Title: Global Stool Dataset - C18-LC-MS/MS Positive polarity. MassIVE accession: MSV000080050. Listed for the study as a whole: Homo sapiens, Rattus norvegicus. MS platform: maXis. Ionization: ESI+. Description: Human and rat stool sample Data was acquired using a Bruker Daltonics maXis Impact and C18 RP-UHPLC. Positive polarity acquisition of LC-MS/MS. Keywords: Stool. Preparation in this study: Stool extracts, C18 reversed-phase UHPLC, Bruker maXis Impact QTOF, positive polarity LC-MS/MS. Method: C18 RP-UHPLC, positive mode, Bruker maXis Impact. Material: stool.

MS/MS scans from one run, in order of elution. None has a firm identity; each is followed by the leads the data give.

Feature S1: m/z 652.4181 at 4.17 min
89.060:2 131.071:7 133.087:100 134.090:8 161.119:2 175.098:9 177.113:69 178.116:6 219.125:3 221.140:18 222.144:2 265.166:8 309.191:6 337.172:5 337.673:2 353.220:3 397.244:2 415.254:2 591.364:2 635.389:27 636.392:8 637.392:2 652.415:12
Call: [M+NH4]+ of C28H58O15, probably HO-PEG14-OH, OCCOCCOCCOCCOCCOCCOCCOCCOCCOCCOCCOCCOCCOCCO. This scan alone may not settle the call. Estimated probability 0.72.
Possible structures for C28H58O15 [M+NH4]+ (probability): HO-PEG14-OH, OCCOCCOCCOCCOCCOCCOCCOCCOCCOCCOCCOCCOCCOCCO, p=0.72; not listed, p=0.28

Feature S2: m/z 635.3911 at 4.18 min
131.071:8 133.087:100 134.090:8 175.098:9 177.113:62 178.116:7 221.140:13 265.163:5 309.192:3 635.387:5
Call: [M+H]+ of C28H58O15; best candidate, uncertain: HO-PEG14-OH, OCCOCCOCCOCCOCCOCCOCCOCCOCCOCCOCCOCCOCCOCCO. Likely class: Organooxygen compounds. Estimated probability 0.59.
Possible structures for C28H58O15 [M+H]+ (probability): HO-PEG14-OH, OCCOCCOCCOCCOCCOCCOCCOCCOCCOCCOCCOCCOCCOCCO, p=0.59; not listed, p=0.41

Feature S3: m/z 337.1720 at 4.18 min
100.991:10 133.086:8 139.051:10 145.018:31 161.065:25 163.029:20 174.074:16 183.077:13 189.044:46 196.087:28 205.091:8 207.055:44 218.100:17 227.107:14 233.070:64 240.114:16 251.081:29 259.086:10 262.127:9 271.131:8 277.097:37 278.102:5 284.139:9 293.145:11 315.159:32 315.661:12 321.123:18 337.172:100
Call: Probably not a sample metabolite as such: calcium adduct ion, CaC17H29O4+. Estimated probability 0.61.

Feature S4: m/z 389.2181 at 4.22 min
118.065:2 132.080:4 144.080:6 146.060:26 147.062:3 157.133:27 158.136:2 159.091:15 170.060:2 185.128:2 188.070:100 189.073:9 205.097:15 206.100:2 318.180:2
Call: Tentatively CC(C)CC(NC(=O)C(C)N)C(=O)NC(Cc1c[nH]c2ccccc12)C(=O)O or a related isomer (C20H28N4O4, [M+H]+). Likely class: Polypeptides. Estimated probability 0.53.
Possible structures for C20H28N4O4 [M+H]+ (probability): CC(C)CC(NC(=O)C(C)N)C(=O)NC(Cc1c[nH]c2ccccc12)C(=O)O, p=0.31; CCC(C)C(NC(=O)C(C)N)C(=O)NC(Cc1c[nH]c2ccccc12)C(=O)O, p=0.04; not listed, p=0.65

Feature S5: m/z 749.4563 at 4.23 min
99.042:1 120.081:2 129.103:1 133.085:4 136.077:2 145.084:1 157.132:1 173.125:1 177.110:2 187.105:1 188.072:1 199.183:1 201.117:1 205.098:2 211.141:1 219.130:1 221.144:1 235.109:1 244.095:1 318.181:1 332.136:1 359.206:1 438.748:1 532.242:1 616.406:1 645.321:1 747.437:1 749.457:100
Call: Fragments with one fitting formula: 129.103 C6H13N2O+, 120.081 C8H10N+. Often a marker: 120.081 (phenylalanine immonium); isomers are possible.

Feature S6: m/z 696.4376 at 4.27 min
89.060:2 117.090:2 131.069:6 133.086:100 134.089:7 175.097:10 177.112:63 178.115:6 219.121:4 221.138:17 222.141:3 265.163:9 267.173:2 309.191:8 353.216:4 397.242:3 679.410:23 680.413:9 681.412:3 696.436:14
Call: [M+NH4]+ of C30H62O16; best candidate, uncertain: HO-PEG15-OH, OCCOCCOCCOCCOCCOCCOCCOCCOCCOCCOCCOCCOCCOCCOCCO. Likely class: Organooxygen compounds. Estimated probability 0.70.
Possible structures for C30H62O16 [M+NH4]+ (probability): HO-PEG15-OH, OCCOCCOCCOCCOCCOCCOCCOCCOCCOCCOCCOCCOCCOCCOCCO, p=0.70; not listed, p=0.30

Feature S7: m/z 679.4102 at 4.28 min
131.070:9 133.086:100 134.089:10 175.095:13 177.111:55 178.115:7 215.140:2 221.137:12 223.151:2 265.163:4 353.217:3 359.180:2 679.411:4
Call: Tentative composition C30H63O16+. Likely class: Organooxygen compounds. Estimated probability 0.74.

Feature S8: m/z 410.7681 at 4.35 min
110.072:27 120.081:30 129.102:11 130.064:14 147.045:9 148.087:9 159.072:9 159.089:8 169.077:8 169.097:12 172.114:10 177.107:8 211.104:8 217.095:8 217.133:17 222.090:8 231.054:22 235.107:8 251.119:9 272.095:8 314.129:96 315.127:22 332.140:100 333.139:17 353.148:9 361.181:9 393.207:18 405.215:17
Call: Fragments with one fitting formula: 120.081 C8H10N+. Often a marker: 120.081 (phenylalanine immonium); isomers are possible.

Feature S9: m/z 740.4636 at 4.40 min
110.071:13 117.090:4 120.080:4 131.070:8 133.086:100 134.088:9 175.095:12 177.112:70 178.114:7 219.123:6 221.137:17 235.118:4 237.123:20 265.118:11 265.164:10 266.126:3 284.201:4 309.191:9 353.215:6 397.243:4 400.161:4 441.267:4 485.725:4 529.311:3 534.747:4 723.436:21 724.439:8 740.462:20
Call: [M+NH4]+ of C32H66O17; probably HO-PEG16-OH, OCCOCCOCCOCCOCCOCCOCCOCCOCCOCCOCCOCCOCCOCCOCCOCCO or a near isomer. Estimated probability 0.72.
Possible structures for C32H66O17 [M+NH4]+ (probability): HO-PEG16-OH, OCCOCCOCCOCCOCCOCCOCCOCCOCCOCCOCCOCCOCCOCCOCCOCCO, p=0.47; CCOC(O)COCCOCCOCCOCCOCCOCCOCCOCCOCCOCCOCCOCCOCCOCCO, p=0.05; not listed, p=0.48

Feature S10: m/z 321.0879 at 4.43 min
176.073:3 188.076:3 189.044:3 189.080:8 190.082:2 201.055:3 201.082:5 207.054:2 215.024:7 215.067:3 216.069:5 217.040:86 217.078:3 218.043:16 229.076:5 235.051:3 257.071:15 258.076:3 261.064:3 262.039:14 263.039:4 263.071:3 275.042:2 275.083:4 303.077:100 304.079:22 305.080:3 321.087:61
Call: Reads as metal adduct ion. Estimated probability 0.70.

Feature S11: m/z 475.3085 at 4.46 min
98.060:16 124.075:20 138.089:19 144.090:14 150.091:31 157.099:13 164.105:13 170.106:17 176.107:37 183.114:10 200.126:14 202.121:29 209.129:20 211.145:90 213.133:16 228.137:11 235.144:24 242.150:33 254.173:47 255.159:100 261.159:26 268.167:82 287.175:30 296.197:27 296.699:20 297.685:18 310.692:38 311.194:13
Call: Unknown.

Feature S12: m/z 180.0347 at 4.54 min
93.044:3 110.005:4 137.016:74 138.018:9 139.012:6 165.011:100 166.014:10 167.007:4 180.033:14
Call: Not annotated.

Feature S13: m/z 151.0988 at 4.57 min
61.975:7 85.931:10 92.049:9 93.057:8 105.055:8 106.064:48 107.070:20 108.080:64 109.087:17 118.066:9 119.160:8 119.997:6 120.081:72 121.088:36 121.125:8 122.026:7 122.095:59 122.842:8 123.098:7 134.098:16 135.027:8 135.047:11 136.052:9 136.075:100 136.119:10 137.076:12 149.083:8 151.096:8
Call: Precursor loses CH2O to 121.088, C2H2O to 109.087. Fragments with one fitting formula: 120.081 C8H10N+. Often a marker: 120.081 (phenylalanine immonium); isomers are possible.

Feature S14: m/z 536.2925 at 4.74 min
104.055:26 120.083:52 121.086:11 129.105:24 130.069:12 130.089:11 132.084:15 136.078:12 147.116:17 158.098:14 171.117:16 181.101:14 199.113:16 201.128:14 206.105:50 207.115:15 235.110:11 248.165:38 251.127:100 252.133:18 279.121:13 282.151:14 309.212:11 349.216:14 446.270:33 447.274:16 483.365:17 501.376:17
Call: Fragments with one fitting formula: 171.117 C13H15+.

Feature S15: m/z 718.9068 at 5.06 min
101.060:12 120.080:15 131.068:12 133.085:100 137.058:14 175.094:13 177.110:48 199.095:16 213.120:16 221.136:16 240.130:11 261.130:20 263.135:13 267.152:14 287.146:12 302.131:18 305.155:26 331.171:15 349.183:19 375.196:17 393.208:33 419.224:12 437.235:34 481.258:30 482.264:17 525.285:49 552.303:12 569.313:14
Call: Fragments with one fitting formula: 101.060 C5H9O2+.
